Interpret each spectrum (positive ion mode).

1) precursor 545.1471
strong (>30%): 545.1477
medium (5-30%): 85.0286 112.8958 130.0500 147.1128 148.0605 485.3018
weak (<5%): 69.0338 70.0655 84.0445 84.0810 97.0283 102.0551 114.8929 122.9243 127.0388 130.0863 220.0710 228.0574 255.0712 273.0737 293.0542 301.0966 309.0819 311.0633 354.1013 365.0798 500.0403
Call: Low-mass fragments fit 147.1128 C6H15N2O2+, 130.0500 C5H8NO3+, 102.0551 C4H8NO2+, 85.0286 C4H5O2+, 84.0810 C5H10N+, 84.0445 C4H6NO+, 70.0655 C4H8N+, 69.0338 C4H5O+. Often a marker: 84.0810 (lysine or pipecolate immonium), 84.0445 (glutamate or glutamine fragment); isomers are possible. Observed at 16 s.

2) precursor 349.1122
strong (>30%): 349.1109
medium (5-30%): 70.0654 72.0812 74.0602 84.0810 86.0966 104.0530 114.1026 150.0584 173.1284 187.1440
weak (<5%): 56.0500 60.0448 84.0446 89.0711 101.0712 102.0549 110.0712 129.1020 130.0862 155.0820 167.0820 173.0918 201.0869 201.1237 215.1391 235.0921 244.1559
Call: Low-mass fragments fit 173.0918 C7H13N2O3+, 102.0549 C4H8NO2+, 101.0712 C4H9N2O+, 89.0711 C3H9N2O+, 86.0966 C5H12N+, 84.0810 C5H10N+, 84.0446 C4H6NO+, 74.0602 C3H8NO+, 72.0812 C4H10N+, 70.0654 C4H8N+, 60.0448 C2H6NO+, 56.0500 C3H6N+. Often a marker: 86.0966 (leucine or isoleucine immonium), 84.0810 (lysine or pipecolate immonium), 84.0446 (glutamate or glutamine fragment); isomers are possible. Observed at 29 s.

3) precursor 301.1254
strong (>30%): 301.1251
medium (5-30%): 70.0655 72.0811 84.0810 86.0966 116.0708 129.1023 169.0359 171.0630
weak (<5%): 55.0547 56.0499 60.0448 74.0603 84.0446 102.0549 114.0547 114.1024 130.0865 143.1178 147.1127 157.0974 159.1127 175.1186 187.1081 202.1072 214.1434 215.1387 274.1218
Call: Low-mass fragments fit 147.1127 C6H15N2O2+, 116.0708 C5H10NO2+, 114.1024 C5H12N3+, 114.0547 C5H8NO2+, 102.0549 C4H8NO2+, 86.0966 C5H12N+, 84.0810 C5H10N+, 84.0446 C4H6NO+, 74.0603 C3H8NO+, 72.0811 C4H10N+, 70.0655 C4H8N+, 60.0448 C2H6NO+, 56.0499 C3H6N+, 55.0547 C4H7+. Often a marker: 86.0966 (leucine or isoleucine immonium), 84.0810 (lysine or pipecolate immonium), 84.0446 (glutamate or glutamine fragment); isomers are possible. Tentative formulas, best first: C10H17N6O5+ (score 0.13, explains 97%). Observed at 30 s.

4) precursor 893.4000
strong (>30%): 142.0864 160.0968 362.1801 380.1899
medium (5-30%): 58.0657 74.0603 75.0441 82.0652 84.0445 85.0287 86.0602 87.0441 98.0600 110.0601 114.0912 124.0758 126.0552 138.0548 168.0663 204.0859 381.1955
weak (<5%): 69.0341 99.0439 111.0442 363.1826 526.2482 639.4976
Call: Low-mass fragments fit 168.0663 C8H10NO3+, 87.0441 C4H7O2+, 86.0602 C4H8NO+, 85.0287 C4H5O2+, 84.0445 C4H6NO+, 82.0652 C5H8N+, 75.0441 C3H7O2+, 74.0603 C3H8NO+, 58.0657 C3H8N+. Observed at 39 s.

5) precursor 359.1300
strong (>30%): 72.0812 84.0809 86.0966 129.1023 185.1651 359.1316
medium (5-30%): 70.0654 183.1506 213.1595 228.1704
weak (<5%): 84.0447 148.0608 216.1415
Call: Low-mass fragments fit 86.0966 C5H12N+, 84.0809 C5H10N+, 72.0812 C4H10N+, 70.0654 C4H8N+. Often a marker: 86.0966 (leucine or isoleucine immonium), 84.0809 (lysine or pipecolate immonium), 70.0654 (proline immonium); isomers are possible. Tentative formulas, best first: C12H27N2O6S2+ (score 0.10, explains 90%). Observed at 45 s.

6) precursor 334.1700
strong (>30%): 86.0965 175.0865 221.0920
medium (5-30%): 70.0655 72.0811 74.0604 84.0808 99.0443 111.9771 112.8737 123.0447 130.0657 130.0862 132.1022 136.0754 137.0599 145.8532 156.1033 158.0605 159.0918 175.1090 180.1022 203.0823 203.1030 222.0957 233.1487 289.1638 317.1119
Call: Low-mass fragments fit 159.0918 C10H11N2+, 132.1022 C6H14NO2+, 130.0657 C9H8N+, 123.0447 C7H7O2+, 86.0965 C5H12N+, 84.0808 C5H10N+, 74.0604 C3H8NO+, 72.0811 C4H10N+, 70.0655 C4H8N+. Often a marker: 86.0965 (leucine or isoleucine immonium); isomers are possible. Observed at 62 s.

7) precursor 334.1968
strong (>30%): 74.0603 [C3H8NO+] 86.0966 [C5H12N+] 130.0863 [C6H12NO2+] 157.0977 [C7H13N2O2+] 175.0867 [C10H11N2O+] 175.1081 [C7H15N2O3+] 203.1024 [C8H15N2O4+] 221.0925 [C11H13N2O3+] 272.1597 [C12H22N3O4+ (C2H6O2 lost)]
medium (5-30%): 70.0655 [C4H8N+] 72.0812 [C4H10N+] 84.0445 [C4H6NO+] 84.0808 [C5H10N+] 99.0440 [C5H7O2+] 110.0710 [C5H8N3+] 112.0758 [C6H10NO+] 130.0657 [C9H8N+] 132.1020 [C6H14NO2+] 158.0602 [C10H8NO+] 185.0920 [C8H13N2O3+] 203.0822 [C11H11N2O2+] 222.0954 233.1501 [C10H21N2O4+]
weak (<5%): 56.0501 [C3H6N+] 173.1291 [C8H17N2O2+] 176.1106 187.1439 [C9H19N2O2+] 273.1618
Call: [M+H]+ of C14H27N3O6; a weak lead is Thr-Thr-Leu, CC(C)CC(NC(=O)C(NC(=O)C(N)C(C)O)C(C)O)C(=O)O or something close to it. Observed at 67 s.
Structure candidates for C14H27N3O6 [M+H]+, most likely first: Thr-Thr-Leu, CC(C)CC(NC(=O)C(NC(=O)C(N)C(C)O)C(C)O)C(=O)O, p=0.19 | Thr-Thr-Ile, CCC(C)C(NC(=O)C(NC(=O)C(N)C(C)O)C(C)O)C(=O)O, p=0.07 | something else, p=0.74

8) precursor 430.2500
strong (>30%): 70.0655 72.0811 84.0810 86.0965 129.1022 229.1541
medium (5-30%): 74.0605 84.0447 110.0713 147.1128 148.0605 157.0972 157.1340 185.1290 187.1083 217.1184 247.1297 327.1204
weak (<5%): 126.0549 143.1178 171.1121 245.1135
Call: Low-mass fragments fit 157.1340 C8H17N2O+, 147.1128 C6H15N2O2+, 86.0965 C5H12N+, 84.0810 C5H10N+, 84.0447 C4H6NO+, 74.0605 C3H8NO+, 72.0811 C4H10N+, 70.0655 C4H8N+. Often a marker: 86.0965 (leucine or isoleucine immonium), 84.0810 (lysine or pipecolate immonium), 70.0655 (proline immonium); isomers are possible. Observed at 92 s.

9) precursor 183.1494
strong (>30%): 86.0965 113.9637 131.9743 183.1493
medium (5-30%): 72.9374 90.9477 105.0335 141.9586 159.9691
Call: Best ion formula, uncertain: C10H19N2O+. This ion alone may not settle the call. Some main peaks are unassigned, so the spectrum may be mixed. Observed at 95 s.

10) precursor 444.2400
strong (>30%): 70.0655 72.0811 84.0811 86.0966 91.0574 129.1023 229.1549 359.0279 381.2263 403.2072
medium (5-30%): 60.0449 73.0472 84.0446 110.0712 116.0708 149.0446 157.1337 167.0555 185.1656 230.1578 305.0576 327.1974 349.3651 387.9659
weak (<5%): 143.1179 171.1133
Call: Low-mass fragments fit 116.0708 C5H10NO2+, 110.0712 C5H8N3+, 86.0966 C5H12N+, 84.0811 C5H10N+, 84.0446 C4H6NO+, 72.0811 C4H10N+, 70.0655 C4H8N+, 60.0449 C2H6NO+. Often a marker: 86.0966 (leucine or isoleucine immonium), 84.0811 (lysine or pipecolate immonium), 70.0655 (proline immonium); isomers are possible. Observed at 98 s.

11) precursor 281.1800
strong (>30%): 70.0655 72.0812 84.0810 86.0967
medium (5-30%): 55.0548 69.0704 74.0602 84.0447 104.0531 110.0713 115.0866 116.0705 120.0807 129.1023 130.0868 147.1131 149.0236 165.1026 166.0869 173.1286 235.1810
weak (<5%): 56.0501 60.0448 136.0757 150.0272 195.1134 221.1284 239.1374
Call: Low-mass fragments fit 120.0807 C8H10N+, 116.0705 C5H10NO2+, 115.0866 C5H11N2O+, 86.0967 C5H12N+, 84.0810 C5H10N+, 74.0602 C3H8NO+, 72.0812 C4H10N+, 70.0655 C4H8N+, 69.0704 C5H9+, 55.0548 C4H7+. Often a marker: 120.0807 (phenylalanine immonium), 86.0967 (leucine or isoleucine immonium), 84.0810 (lysine or pipecolate immonium); isomers are possible. Observed at 105 s.

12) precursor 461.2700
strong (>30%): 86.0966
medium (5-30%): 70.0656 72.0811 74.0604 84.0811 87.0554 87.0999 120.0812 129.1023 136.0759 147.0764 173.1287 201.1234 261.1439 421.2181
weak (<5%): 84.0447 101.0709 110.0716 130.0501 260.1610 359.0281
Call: Low-mass fragments fit 147.0764 C5H11N2O3+, 120.0812 C8H10N+, 87.0554 C3H7N2O+, 86.0966 C5H12N+, 84.0811 C5H10N+, 74.0604 C3H8NO+, 72.0811 C4H10N+, 70.0656 C4H8N+. Often a marker: 86.0966 (leucine or isoleucine immonium), 70.0656 (proline immonium); isomers are possible. Observed at 116 s.

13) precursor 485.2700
strong (>30%): 70.0655 [C4H8N+] 86.0966 [C5H12N+]
medium (5-30%): 60.0451 [C2H6NO+] 72.0811 [C4H10N+] 84.0450 [C4H6NO+] 84.0809 [C5H10N+] 110.0714 [C5H8N3+] 115.0866 [C5H11N2O+] 128.0708 [C6H10NO2+] 129.1024 [C6H13N2O+] 143.0824 [C6H11N2O2+] 157.1340 [C8H17N2O+] 173.1285 [C8H17N2O2+] 203.1023 [C8H15N2O4+] 215.1399 [C10H19N2O3+] 226.1185 [C10H16N3O3+] 357.2138 [C16H29N4O5+]
weak (<5%): 88.0392 [C3H6NO2+] 101.0713 [C4H9N2O+] 116.0705 [C5H10NO2+] 157.0980 [C7H13N2O2+] 197.1293 [C10H17N2O2+] 201.1248 [C9H17N2O3+] 213.1238 [C10H17N2O3+] 272.1619 357.1742 379.9088 467.1965
Call: Likely formula C21H36N6O7 ([M+H]+, ion C21H37N6O7+). This scan alone may not settle the call. Observed at 117 s.

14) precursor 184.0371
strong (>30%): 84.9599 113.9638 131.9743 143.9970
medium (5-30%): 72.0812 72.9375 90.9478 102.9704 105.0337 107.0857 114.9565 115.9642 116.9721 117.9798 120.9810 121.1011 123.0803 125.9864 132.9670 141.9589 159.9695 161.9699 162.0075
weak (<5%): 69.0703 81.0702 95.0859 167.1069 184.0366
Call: Reads as inorganic or metal-containing ion. Observed at 120 s.

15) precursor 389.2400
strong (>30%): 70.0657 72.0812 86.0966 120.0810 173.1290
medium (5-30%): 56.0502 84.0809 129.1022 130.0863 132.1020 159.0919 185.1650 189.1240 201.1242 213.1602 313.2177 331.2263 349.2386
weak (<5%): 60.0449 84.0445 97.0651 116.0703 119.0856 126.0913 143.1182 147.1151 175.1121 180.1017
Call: Low-mass fragments fit 159.0919 C10H11N2+, 120.0810 C8H10N+, 86.0966 C5H12N+, 84.0809 C5H10N+, 72.0812 C4H10N+, 70.0657 C4H8N+, 56.0502 C3H6N+. Often a marker: 120.0810 (phenylalanine immonium), 86.0966 (leucine or isoleucine immonium), 84.0809 (lysine or pipecolate immonium); isomers are possible. Tentative formulas, best first: C17H33N4O6+ (score 0.11, explains 87%). Observed at 139 s.

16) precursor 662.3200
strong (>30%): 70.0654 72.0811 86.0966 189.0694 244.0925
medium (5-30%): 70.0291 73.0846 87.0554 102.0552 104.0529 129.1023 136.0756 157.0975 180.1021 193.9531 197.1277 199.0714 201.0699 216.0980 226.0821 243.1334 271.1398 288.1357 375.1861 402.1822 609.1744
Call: Low-mass fragments fit 102.0552 C4H8NO2+, 87.0554 C3H7N2O+, 86.0966 C5H12N+, 72.0811 C4H10N+, 70.0654 C4H8N+, 70.0291 C3H4NO+. Often a marker: 86.0966 (leucine or isoleucine immonium), 70.0654 (proline immonium); isomers are possible. Observed at 143 s.

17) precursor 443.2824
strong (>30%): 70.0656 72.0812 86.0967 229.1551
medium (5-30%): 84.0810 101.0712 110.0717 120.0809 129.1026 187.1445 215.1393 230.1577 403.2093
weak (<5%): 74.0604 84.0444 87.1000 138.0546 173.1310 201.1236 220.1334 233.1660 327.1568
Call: Low-mass fragments fit 129.1026 C6H13N2O+, 120.0809 C8H10N+, 101.0712 C4H9N2O+, 86.0967 C5H12N+, 84.0810 C5H10N+, 72.0812 C4H10N+, 70.0656 C4H8N+. Often a marker: 120.0809 (phenylalanine immonium), 86.0967 (leucine or isoleucine immonium), 84.0810 (lysine or pipecolate immonium); isomers are possible. Observed at 145 s.

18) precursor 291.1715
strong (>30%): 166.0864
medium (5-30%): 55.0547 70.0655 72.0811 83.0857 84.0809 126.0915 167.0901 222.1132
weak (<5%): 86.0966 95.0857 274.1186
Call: Low-mass fragments fit 84.0809 C5H10N+, 83.0857 C6H11+, 72.0811 C4H10N+, 70.0655 C4H8N+, 55.0547 C4H7+. Tentative formulas, best first: C16H23N2O3+ (score 0.16, explains 83%). Observed at 153 s.

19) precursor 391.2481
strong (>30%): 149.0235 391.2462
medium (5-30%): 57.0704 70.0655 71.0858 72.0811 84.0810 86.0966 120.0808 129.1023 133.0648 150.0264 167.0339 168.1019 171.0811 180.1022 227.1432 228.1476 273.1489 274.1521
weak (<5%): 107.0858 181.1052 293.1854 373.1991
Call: Low-mass fragments fit 120.0808 C8H10N+, 86.0966 C5H12N+, 84.0810 C5H10N+, 72.0811 C4H10N+, 71.0858 C5H11+, 70.0655 C4H8N+, 57.0704 C4H9+. Often a marker: 86.0966 (leucine or isoleucine immonium); isomers are possible. Observed at 159 s.

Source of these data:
Organism: Rattus norvegicus
Mass spectrometer: Q Exactive
This injection: material: feces
Study: ONR RatStudy
Keywords: Sleep Deprivation
